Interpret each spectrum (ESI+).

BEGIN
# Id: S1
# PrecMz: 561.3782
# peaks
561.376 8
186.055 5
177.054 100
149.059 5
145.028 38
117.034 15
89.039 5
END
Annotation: [M+H]+ of C33H52O7, probably COc1cc(C=CC(=O)OCC2COC(=O)CCCCCCCCCCCCCCCCCCCO2)ccc1O. (p = 0.71). Eluted at 8.3 min.
Structure candidates for C33H52O7 [M+H]+, most likely first: COc1cc(C=CC(=O)OCC2COC(=O)CCCCCCCCCCCCCCCCCCCO2)ccc1O (0.71); other (0.29)
Peaks: m/z 89.039 C7H5+; m/z 117.034 C8H5O+; m/z 145.028 C9H5O2+; m/z 149.059 C9H9O2+; m/z 177.054 C10H9O3+ feruloyl acylium; m/z 561.376 precursor

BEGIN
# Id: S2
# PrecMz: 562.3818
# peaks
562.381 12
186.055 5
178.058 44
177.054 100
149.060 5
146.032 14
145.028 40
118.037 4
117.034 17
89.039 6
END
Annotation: [M+H]+ of C33H52O7; best candidate, uncertain: COc1cc(C=CC(=O)OCC2COC(=O)CCCCCCCCCCCCCCCCCCCO2)ccc1O. The selected precursor is its M+1 isotope peak. (p = 0.68). Eluted at 8.3 min.

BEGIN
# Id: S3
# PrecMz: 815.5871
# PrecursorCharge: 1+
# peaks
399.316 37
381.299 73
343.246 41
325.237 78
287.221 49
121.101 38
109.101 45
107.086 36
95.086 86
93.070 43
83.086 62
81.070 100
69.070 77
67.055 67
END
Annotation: Small ions: 121.101 C9H13+, 109.101 C8H13+, 107.086 C8H11+, 95.086 C7H11+, 93.070 C7H9+, 83.086 C6H11+, 81.070 C6H9+, 69.070 C5H9+, 67.055 C5H7+. Eluted at 8.4 min.

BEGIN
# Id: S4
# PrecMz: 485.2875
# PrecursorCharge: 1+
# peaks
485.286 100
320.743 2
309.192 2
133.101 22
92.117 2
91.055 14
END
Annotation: Formula candidates: C22H46O9P+, score 0.58. Top candidate: [M+H]+ of C22H45O9P. Under C22H46O9P+: main product ions: 133.101 C10H13+, 91.055 C7H7+. Eluted at 8.4 min.

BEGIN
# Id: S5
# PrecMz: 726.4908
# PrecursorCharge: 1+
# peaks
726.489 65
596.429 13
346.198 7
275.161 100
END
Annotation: Formula candidates: C38H68N3O10+, score 0.24; C41H69NNaO8+, score 0.18. Eluted at 8.6 min.

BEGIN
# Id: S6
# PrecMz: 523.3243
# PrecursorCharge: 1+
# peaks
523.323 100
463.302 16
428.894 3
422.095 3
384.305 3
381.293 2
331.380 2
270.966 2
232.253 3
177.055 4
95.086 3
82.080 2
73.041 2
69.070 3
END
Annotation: Best ion formula, uncertain: C27H48NaO8+. (p = 0.51). Eluted at 8.6 min.
Structure candidates for C27H48O8 [M+Na]+, most likely first: 2,3-diacetyloxypropyl 12-acetyloxyoctadecanoate, CCCCCCC(CCCCCCCCCCC(=O)OCC(COC(C)=O)OC(C)=O)OC(C)=O (0.44); other (0.56)
Peaks: m/z 69.070 C5H9+; m/z 95.086 C7H11+; m/z 177.055 C10H9O3+; m/z 463.302 C25H44NaO6+ loss of C2H4O2; m/z 523.323 precursor

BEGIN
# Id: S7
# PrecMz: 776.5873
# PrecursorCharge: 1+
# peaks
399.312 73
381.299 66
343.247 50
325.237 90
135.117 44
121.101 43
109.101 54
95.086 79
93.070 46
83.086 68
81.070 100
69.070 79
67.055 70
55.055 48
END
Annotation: Small ions: 135.117 C10H15+, 121.101 C9H13+, 109.101 C8H13+, 95.086 C7H11+, 93.070 C7H9+, 83.086 C6H11+, 81.070 C6H9+, 69.070 C5H9+, 67.055 C5H7+, 55.055 C4H7+. Eluted at 8.7 min.

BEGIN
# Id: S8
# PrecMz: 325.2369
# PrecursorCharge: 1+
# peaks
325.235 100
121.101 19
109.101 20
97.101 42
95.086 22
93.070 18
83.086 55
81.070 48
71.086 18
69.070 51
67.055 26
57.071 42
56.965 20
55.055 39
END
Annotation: Formula candidates: C19H33O4+, score 0.88. Top candidate: [M+H]+ of C19H32O4. Under C19H33O4+: main product ions: 121.101 C9H13+, 109.101 C8H13+, 97.101 C7H13+, 95.086 C7H11+, 93.070 C7H9+, 83.086 C6H11+, 81.070 C6H9+, 71.086 C5H11+, 69.070 C5H9+, 67.055 C5H7+, 57.071 C4H9+, 55.055 C4H7+. Eluted at 8.7 min.

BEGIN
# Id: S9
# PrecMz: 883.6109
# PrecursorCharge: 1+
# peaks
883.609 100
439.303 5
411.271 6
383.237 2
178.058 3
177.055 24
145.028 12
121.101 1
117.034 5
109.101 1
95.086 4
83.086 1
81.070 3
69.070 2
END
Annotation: Small ions: 121.101 C9H13+, 109.101 C8H13+, 95.086 C7H11+, 83.086 C6H11+, 81.070 C6H9+, 69.070 C5H9+. Eluted at 8.8 min.

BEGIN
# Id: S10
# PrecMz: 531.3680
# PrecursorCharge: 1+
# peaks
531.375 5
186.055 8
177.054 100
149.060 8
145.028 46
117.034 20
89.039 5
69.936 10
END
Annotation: Best ion formula, uncertain: C32H51O6+. (p = 0.71). Eluted at 8.9 min.
Peaks: m/z 89.039 C7H5+; m/z 117.034 C8H5O+; m/z 145.028 C9H5O2+; m/z 149.060 C9H9O2+; m/z 177.054 C10H9O3+

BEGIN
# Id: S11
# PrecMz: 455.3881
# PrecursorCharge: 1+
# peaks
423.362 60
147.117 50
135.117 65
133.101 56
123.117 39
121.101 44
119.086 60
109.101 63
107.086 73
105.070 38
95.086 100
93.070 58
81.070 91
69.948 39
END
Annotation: Formula candidates: C31H51O2+, score 0.90. Under C31H51O2+: fragment formulas: 423.362 C30H47O+, 147.117 C11H15+, 135.117 C10H15+, 133.101 C10H13+, 123.117 C9H15+, 121.101 C9H13+, 119.086 C9H11+, 109.101 C8H13+, 107.086 C8H11+, 105.070 C8H9+, 95.086 C7H11+, 93.070 C7H9+, 81.070 C6H9+. Mass differences fit CH4O to 423.362. Eluted at 9.0 min.

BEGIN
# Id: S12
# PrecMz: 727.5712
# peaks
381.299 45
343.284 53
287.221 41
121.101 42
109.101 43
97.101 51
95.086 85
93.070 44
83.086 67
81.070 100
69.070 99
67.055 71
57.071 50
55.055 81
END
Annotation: Best ion formula, uncertain: C42H79O9+. (p = 0.58). Eluted at 9.0 min.
Structure candidates for C42H78O9 [M+H]+, most likely first: CCCCCCC(CC=CCCCCCCCC(=O)OCC(O)CO)OC(CC=CCCCCCCCC(=O)OCC(O)CO)CCCCCC (0.08); other (0.92)
Peaks: m/z 55.055 C4H7+; m/z 57.071 C4H9+; m/z 67.055 C5H7+; m/z 69.070 C5H9+; m/z 81.070 C6H9+; m/z 83.086 C6H11+; m/z 93.070 C7H9+; m/z 95.086 C7H11+; m/z 97.101 C7H13+; m/z 109.101 C8H13+; m/z 121.101 C9H13+; m/z 287.221 C16H31O4+; m/z 343.284 C20H39O4+; m/z 381.299 C23H41O4+

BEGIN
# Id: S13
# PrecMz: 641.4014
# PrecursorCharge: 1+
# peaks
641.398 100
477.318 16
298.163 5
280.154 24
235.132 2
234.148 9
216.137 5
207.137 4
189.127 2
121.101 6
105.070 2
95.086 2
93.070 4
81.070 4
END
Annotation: Small ions: 121.101 C9H13+, 105.070 C8H9+, 95.086 C7H11+, 93.070 C7H9+, 81.070 C6H9+. Eluted at 9.0 min.

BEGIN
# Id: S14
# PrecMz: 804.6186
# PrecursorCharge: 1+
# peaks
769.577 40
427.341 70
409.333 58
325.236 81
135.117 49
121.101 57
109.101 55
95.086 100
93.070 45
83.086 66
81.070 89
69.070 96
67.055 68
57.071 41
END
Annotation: Best ion formula, uncertain: C44H86NO11+. (p = 0.70). Eluted at 9.2 min.
Peaks: m/z 57.071 C4H9+; m/z 67.055 C5H7+; m/z 69.070 C5H9+; m/z 81.070 C6H9+; m/z 83.086 C6H11+; m/z 93.070 C7H9+; m/z 95.086 C7H11+; m/z 109.101 C8H13+; m/z 121.101 C9H13+; m/z 135.117 C10H15+; m/z 325.236 C19H33O4+; m/z 409.333 C25H45O4+; m/z 427.341 C25H47O5+

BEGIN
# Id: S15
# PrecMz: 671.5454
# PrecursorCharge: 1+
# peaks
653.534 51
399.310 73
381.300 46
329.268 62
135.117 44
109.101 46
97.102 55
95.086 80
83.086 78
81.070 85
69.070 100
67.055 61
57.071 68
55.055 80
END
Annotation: Best ion formula, uncertain: C39H75O8+. Eluted at 9.3 min.
Peaks: m/z 55.055 C4H7+; m/z 57.071 C4H9+; m/z 67.055 C5H7+; m/z 69.070 C5H9+; m/z 81.070 C6H9+; m/z 83.086 C6H11+; m/z 95.086 C7H11+; m/z 97.102 C7H13+; m/z 109.101 C8H13+; m/z 135.117 C10H15+; m/z 329.268 C19H37O4+; m/z 381.300 C23H41O4+; m/z 399.310 C23H43O5+; m/z 653.534 C39H73O7+ loss of H2O

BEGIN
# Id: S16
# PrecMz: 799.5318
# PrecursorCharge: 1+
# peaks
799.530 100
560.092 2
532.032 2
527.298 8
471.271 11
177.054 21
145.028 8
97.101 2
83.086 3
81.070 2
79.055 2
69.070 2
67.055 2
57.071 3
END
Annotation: Small ions: 97.101 C7H13+, 83.086 C6H11+, 81.070 C6H9+, 69.070 C5H9+, 67.055 C5H7+, 57.071 C4H9+. Eluted at 9.3 min.

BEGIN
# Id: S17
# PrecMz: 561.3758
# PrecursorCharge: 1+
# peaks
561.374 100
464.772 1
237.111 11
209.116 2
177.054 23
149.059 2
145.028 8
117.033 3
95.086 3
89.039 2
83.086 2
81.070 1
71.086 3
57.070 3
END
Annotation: Small ions: 95.086 C7H11+, 89.039 C7H5+, 83.086 C6H11+, 81.070 C6H9+, 71.086 C5H11+, 57.070 C4H9+. Eluted at 9.3 min.

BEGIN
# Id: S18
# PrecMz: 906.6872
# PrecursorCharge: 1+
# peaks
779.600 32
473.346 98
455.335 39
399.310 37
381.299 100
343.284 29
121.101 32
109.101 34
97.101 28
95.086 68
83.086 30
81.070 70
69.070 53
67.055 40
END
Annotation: Best ion formula, uncertain: C49H96NO13+. (p = 0.57). Eluted at 9.3 min.
Peaks: m/z 67.055 C5H7+; m/z 69.070 C5H9+; m/z 81.070 C6H9+; m/z 83.086 C6H11+; m/z 95.086 C7H11+; m/z 97.101 C7H13+; m/z 109.101 C8H13+; m/z 121.101 C9H13+; m/z 343.284 C20H39O4+; m/z 381.299 C23H41O4+; m/z 399.310 C23H43O5+; m/z 455.335 C26H47O6+; m/z 473.346 C26H49O7+

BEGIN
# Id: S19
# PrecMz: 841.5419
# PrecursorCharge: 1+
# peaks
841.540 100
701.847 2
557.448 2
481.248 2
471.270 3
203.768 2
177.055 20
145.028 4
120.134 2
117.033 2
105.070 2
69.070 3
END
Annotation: Small ions: 105.070 C8H9+, 69.070 C5H9+. Eluted at 9.4 min.

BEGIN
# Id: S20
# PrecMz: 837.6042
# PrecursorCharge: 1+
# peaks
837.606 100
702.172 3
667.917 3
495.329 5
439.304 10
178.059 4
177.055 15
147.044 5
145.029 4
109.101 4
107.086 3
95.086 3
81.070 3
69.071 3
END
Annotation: Small ions: 109.101 C8H13+, 107.086 C8H11+, 95.086 C7H11+, 81.070 C6H9+, 69.071 C5H9+. Eluted at 9.4 min.

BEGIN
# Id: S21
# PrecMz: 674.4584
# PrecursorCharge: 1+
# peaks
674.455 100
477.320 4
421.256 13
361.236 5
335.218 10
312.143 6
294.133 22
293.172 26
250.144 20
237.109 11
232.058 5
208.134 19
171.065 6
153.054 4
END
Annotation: Formula candidates: C37H65NNaO8+, score 0.19. Eluted at 9.5 min.

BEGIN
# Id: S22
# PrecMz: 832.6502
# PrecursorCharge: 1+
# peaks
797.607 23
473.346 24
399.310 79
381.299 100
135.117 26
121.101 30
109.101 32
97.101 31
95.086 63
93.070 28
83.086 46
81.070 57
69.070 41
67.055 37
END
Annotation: Small ions: 135.117 C10H15+, 121.101 C9H13+, 109.101 C8H13+, 97.101 C7H13+, 95.086 C7H11+, 93.070 C7H9+, 83.086 C6H11+, 81.070 C6H9+, 69.070 C5H9+, 67.055 C5H7+. Eluted at 9.5 min.

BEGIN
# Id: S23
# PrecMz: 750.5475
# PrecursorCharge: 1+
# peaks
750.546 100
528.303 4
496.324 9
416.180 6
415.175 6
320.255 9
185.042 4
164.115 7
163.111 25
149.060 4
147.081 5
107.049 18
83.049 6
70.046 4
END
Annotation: Probably HexCer 35:2;O3, C41H77NO9, as [M+Na]+. Another ion of the same compound would help confirm this. (p = 0.87). Eluted at 9.6 min.
Peaks: m/z 83.049 C5H7O+; m/z 107.049 C7H7O+; m/z 147.081 C10H11O+; m/z 149.060 C9H9O2+; m/z 163.111 C11H15O+; m/z 185.042 C6H10NaO5+; m/z 320.255 C18H35NNaO2+; m/z 496.324 C25H47NNaO7+; m/z 750.546 precursor

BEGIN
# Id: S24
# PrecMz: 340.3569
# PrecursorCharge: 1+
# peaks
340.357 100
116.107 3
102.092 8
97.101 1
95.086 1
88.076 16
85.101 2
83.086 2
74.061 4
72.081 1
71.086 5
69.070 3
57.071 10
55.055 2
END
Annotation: [M+H]+ of C22H45NO; a weak lead is Docosanamide, CCCCCCCCCCCCCCCCCCCCCC(N)=O or something close to it. Likely class: Fatty Acyls. (p = 0.65). Eluted at 9.7 min.
Structure candidates for C22H45NO [M+H]+, most likely first: Docosanamide, CCCCCCCCCCCCCCCCCCCCCC(N)=O (0.65); other (0.35)
Peaks: m/z 55.055 C4H7+; m/z 57.071 C4H9+; m/z 69.070 C5H9+; m/z 71.086 C5H11+; m/z 72.081 C4H10N+; m/z 74.061 C3H8NO+; m/z 83.086 C6H11+; m/z 85.101 C6H13+; m/z 88.076 C4H10NO+; m/z 95.086 C7H11+; m/z 97.101 C7H13+; m/z 102.092 C5H12NO+; m/z 116.107 C6H14NO+; m/z 340.357 precursor

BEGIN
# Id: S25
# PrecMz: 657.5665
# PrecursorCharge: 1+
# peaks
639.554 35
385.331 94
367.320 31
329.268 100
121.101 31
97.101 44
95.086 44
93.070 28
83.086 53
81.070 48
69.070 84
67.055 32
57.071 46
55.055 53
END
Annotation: Best ion formula, uncertain: C39H77O7+. Eluted at 9.7 min.
Peaks: m/z 55.055 C4H7+; m/z 57.071 C4H9+; m/z 67.055 C5H7+; m/z 69.070 C5H9+; m/z 81.070 C6H9+; m/z 83.086 C6H11+; m/z 93.070 C7H9+; m/z 95.086 C7H11+; m/z 97.101 C7H13+; m/z 121.101 C9H13+; m/z 329.268 C19H37O4+; m/z 367.320 C23H43O3+; m/z 385.331 C23H45O4+; m/z 639.554 C39H75O6+ loss of H2O

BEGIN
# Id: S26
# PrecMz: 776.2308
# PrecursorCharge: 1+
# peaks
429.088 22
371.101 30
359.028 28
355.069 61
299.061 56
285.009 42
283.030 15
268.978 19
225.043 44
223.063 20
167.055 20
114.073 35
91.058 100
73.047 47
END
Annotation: Reads as siloxane background ion. (p = 0.95). Eluted at 9.8 min.

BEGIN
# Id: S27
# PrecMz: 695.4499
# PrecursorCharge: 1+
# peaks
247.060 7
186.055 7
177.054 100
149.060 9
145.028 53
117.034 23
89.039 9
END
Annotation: Best ion formula, uncertain: C42H63O8+. (p = 0.64). Eluted at 9.9 min.
Structure candidates for C42H62O8 [M+H]+, most likely first: COc1cc(C=CC(=O)OCCCCCCCCCCCCCCCCCCCCCCOC(=O)C=Cc2ccc(O)c(OC)c2)ccc1O (0.19); CCCCCCCCCCCCCCCCCCCCCC(OC(=O)C=Cc1ccc(O)c(OC)c1)OC(=O)C=Cc1ccc(O)c(OC)c1 (0.05); other (0.76)
Peaks: m/z 89.039 C7H5+; m/z 117.034 C8H5O+; m/z 145.028 C9H5O2+; m/z 149.060 C9H9O2+; m/z 177.054 C10H9O3+; m/z 247.060 C13H11O5+

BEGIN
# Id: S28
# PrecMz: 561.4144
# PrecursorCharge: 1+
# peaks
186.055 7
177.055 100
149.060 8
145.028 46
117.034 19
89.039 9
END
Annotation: Best ion formula, uncertain: C34H57O6+. Likely class: Cinnamic acids and derivatives. (p = 0.87). Eluted at 10.0 min.
Peaks: m/z 89.039 C7H5+; m/z 117.034 C8H5O+; m/z 145.028 C9H5O2+; m/z 149.060 C9H9O2+; m/z 177.055 C10H9O3+

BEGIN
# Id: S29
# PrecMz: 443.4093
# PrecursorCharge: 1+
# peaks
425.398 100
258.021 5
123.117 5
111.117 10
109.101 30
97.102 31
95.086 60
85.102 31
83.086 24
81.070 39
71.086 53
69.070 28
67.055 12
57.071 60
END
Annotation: Probably MG 24:0, C27H54O4, as [M+H]+. (p = 0.77). Eluted at 10.2 min.
Peaks: m/z 57.071 C4H9+; m/z 67.055 C5H7+; m/z 69.070 C5H9+; m/z 71.086 C5H11+; m/z 81.070 C6H9+; m/z 83.086 C6H11+; m/z 85.102 C6H13+; m/z 95.086 C7H11+; m/z 97.102 C7H13+; m/z 109.101 C8H13+; m/z 111.117 C8H15+; m/z 123.117 C9H15+; m/z 425.398 C27H53O3+ loss of H2O

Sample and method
MS platform: Q Exactive Plus
This injection: extract: methanol/dichloromethane/ethyl acetate/acetonitrile 1:1:1:1; material: backyard soil; setting: city: Ladera Ranch; method: C18 reverse phase, positive mode, Q Exactive Plus; state: CA
Title: Universtiy of Oklahoma USA soils 2019
Tags: soil, citizen science
Accession: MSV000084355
